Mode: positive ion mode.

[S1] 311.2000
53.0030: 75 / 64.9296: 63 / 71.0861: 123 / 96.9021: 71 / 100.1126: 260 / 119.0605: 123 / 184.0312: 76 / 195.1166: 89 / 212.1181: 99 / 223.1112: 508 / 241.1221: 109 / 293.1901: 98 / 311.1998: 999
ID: Ion formula probably C21H27O2+. RT 2.4 min.

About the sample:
Species named by the depositors: Water
Study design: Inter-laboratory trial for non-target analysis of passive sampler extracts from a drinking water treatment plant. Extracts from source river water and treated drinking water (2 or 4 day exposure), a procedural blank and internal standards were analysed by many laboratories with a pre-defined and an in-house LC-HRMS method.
Material: river water passive sampler extract
Method: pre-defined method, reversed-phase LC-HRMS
